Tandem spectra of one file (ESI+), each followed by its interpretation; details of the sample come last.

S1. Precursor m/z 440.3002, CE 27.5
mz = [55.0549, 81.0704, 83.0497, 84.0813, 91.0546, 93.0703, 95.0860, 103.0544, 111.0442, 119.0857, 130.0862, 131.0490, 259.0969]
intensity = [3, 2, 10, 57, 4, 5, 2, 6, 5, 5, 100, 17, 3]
ann = ["", "", "C5H7O+", "", "C7H7+", "C7H9+", "", "C8H7+", "C6H7O2+", "C9H11+", "", "C9H7O+", ""]
Identity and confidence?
Best ion formula, uncertain: C24H42NO6+. The call may need more than this one scan. (p = 0.67).

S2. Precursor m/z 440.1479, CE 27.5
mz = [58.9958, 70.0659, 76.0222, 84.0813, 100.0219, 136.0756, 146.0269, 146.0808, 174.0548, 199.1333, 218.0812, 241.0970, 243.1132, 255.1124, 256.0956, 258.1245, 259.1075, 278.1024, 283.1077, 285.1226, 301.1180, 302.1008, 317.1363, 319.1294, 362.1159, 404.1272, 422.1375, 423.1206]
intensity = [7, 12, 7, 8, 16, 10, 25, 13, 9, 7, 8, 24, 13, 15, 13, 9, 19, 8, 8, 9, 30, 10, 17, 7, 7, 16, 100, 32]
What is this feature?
Losses from the precursor: H2O to 422.1375, 2 H2O to 404.1272. Low-mass fragments fit 146.0808 C6H12NO3+, 136.0756 C8H10NO+, 84.0813 C5H10N+.

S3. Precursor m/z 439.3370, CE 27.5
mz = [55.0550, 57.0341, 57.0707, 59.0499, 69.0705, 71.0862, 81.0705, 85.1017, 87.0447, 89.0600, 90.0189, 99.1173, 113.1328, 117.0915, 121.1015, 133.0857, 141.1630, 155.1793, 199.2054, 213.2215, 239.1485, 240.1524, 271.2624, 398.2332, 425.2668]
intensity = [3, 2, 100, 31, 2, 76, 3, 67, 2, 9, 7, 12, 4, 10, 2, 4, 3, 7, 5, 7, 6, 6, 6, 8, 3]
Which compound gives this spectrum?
Low-mass fragments fit 155.1793 C11H23+, 117.0915 C6H13O2+, 99.1173 C7H15+, 89.0600 C4H9O2+, 85.1017 C6H13+, 71.0862 C5H11+.

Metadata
Source given for the study: Pithecellobium dulce
MS platform: Q Exactive
Title: Reference metabolome of Pithecellobium dulce, several tissues, redundant spectra removed
